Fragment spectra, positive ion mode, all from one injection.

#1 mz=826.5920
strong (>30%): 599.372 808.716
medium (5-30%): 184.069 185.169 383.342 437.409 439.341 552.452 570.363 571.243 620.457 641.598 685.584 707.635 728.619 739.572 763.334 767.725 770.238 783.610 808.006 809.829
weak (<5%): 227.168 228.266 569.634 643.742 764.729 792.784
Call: Best ion formula, uncertain: C46H85NO9P+. A better scan would help confirm this. RT 43.2 min.

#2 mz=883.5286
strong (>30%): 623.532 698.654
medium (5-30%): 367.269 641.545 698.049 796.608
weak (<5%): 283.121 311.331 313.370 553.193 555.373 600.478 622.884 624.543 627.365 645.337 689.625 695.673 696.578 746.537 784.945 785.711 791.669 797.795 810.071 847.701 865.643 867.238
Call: Ion formula C47H80O13P+; adduct and structure open. A better scan would help confirm this. Some main peaks are unassigned, so the spectrum may be mixed. RT 43.0 min.

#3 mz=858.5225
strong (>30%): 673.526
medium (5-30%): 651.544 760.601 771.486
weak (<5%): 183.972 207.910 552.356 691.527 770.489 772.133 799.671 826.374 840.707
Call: Likely formula C48H76NO10P ([M+H]+, ion C48H77NO10P+). Class: Glycerophospholipids. Confidence 0.70. RT 42.2 min.

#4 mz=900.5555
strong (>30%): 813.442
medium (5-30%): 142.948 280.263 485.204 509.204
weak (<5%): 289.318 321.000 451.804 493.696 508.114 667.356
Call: Best ion formula, uncertain: C47H83NO13P+. This ion alone may not settle the call. RT 42.2 min.

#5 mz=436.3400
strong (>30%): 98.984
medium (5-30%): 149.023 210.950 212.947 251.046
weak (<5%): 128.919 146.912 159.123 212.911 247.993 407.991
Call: Best ion formula, uncertain: C26H46NO4+. Some main peaks are unassigned, so the spectrum may be mixed. RT 42.7 min.

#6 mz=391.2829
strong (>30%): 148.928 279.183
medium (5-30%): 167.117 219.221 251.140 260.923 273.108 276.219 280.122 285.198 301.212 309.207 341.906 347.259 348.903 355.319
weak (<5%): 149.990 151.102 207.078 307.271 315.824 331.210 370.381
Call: Best ion formula, uncertain: C24H39O4+. A better scan would help confirm this. Some main peaks are unassigned, so the spectrum may be mixed. RT 42.3 min.

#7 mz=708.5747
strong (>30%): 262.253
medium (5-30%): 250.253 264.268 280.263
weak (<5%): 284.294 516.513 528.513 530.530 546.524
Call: Likely the lipid HexCer 36:2;O2 (C42H79NO8, [M+H-H2O]+). Confidence 0.76. RT 43.0 min.
Peak assignments: m/z 250.253 C17H32N+ | m/z 262.253 C18H32N+ | m/z 264.268 C18H34N+ | m/z 280.263 C18H34NO+

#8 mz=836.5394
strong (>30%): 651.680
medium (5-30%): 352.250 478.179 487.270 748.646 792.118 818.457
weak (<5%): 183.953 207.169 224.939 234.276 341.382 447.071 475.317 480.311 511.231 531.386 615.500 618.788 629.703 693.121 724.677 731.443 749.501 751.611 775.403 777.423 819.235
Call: Best ion formula, uncertain: C46H79NO10P+. Some main peaks are unassigned, so the spectrum may be mixed. RT 42.3 min.

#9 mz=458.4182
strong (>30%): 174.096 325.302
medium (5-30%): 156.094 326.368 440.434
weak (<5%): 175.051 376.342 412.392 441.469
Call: Ion formula C27H56NO4+; adduct and structure open. A better scan would help confirm this. Some main peaks are unassigned, so the spectrum may be mixed. RT 42.9 min.

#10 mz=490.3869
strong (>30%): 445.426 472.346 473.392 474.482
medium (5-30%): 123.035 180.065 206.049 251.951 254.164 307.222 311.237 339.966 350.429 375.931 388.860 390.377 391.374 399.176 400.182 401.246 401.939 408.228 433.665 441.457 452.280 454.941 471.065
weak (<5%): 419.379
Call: Best ion formula, uncertain: C30H52NO4+. RT 42.7 min.

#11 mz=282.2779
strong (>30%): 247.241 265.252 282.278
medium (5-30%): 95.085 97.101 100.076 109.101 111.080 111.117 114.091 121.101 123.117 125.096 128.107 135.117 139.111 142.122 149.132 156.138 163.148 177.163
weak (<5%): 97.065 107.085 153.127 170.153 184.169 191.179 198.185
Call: Tentatively the lipid FA 18:1 amide (C18H35NO, [M+H]+). Confidence 0.53. RT 42.5 min.
Peak assignments: m/z 95.085 C7H11+ | m/z 97.065 C6H9O+ | m/z 97.101 C7H13+ | m/z 100.076 C5H10NO+ | m/z 107.085 C8H11+ | m/z 109.101 C8H13+ | m/z 111.080 C7H11O+ | m/z 111.117 C8H15+ | m/z 114.091 C6H12NO+ | m/z 121.101 C9H13+ | m/z 123.117 C9H15+ | m/z 125.096 C8H13O+ | m/z 128.107 C7H14NO+ | m/z 135.117 C10H15+ | m/z 139.111 C9H15O+ | m/z 142.122 C8H16NO+ | m/z 149.132 C11H17+ | m/z 153.127 C10H17O+ | m/z 156.138 C9H18NO+ | m/z 170.153 C10H20NO+ | m/z 184.169 C11H22NO+ | m/z 198.185 C12H24NO+ | m/z 247.241 C18H31+ | m/z 265.252 C18H33O+ | m/z 282.278 precursor

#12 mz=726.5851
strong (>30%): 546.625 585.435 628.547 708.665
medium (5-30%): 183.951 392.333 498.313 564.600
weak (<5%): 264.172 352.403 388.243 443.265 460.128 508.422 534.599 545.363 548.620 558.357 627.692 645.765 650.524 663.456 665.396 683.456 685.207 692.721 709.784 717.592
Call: Ion formula C42H80NO8+; adduct and structure open. A better scan would help confirm this. RT 43.1 min.

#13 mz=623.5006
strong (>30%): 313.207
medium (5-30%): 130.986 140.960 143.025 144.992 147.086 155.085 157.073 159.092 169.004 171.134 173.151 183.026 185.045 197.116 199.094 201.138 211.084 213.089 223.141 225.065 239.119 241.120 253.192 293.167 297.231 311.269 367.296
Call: Ion formula C41H67O4+; adduct and structure open. A better scan would help confirm this. Some main peaks are unassigned, so the spectrum may be mixed. RT 43.3 min.

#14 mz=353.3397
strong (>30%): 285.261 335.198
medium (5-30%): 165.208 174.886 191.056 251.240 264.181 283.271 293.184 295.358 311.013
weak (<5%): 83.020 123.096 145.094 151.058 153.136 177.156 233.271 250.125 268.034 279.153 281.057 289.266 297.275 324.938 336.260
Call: Ion formula C23H45O2+; adduct and structure open. A better scan would help confirm this. Some main peaks are unassigned, so the spectrum may be mixed. RT 42.6 min.

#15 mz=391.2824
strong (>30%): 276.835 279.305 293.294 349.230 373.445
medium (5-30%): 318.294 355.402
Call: Likely formula C24H38O4 ([M+H]+, ion C24H39O4+). RT 43.3 min.

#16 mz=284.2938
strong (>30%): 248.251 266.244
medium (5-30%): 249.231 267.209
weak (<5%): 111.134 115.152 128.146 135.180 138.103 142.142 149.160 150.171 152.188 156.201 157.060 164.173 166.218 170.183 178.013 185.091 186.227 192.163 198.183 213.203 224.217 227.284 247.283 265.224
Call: Best ion formula, uncertain: C18H38NO+. RT 42.6 min.

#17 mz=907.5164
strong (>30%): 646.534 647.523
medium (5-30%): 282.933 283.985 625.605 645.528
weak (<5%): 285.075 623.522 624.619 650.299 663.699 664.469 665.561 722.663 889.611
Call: Likely the lipid PI 38:6 (C47H79O13P, [M+Na]+). What was isolated is the M+2 isotope of that ion. Confidence 0.80. RT 42.8 min.

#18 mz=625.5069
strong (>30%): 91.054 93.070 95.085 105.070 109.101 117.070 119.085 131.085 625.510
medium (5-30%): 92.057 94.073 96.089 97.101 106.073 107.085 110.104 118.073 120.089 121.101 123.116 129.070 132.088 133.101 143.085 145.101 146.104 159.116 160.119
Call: By mass alone: 159.116 C12H15+, 145.101 C11H13+, 143.085 C11H11+, 133.101 C10H13+, 131.085 C10H11+, 129.070 C10H9+, 123.116 C9H15+, 121.101 C9H13+, 119.085 C9H11+, 117.070 C9H9+, 109.101 C8H13+, 107.085 C8H11+, 105.070 C8H9+, 97.101 C7H13+, 95.085 C7H11+, 93.070 C7H9+, 91.054 C7H7+. RT 42.4 min.

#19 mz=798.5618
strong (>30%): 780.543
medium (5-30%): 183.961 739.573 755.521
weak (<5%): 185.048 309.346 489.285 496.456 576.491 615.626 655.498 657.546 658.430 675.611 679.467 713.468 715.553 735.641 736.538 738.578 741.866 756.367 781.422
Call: Best ion formula, uncertain: C44H81NO9P+. A better scan would help confirm this. RT 42.1 min.

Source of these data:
Species: Mus musculus
Instrument: LTQ Orbitrap Velos
Preparation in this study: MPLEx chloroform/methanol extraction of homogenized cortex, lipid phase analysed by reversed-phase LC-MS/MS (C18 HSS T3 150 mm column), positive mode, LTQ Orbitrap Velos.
Run details: strain: C57BL/6J; treatment: mock (PBS); method: LC-MS/MS lipidomics, positive mode, C18 150 mm; extract: MPLEx chloroform/methanol, lipid phase; material: brain cortex; time: 2 days
Study: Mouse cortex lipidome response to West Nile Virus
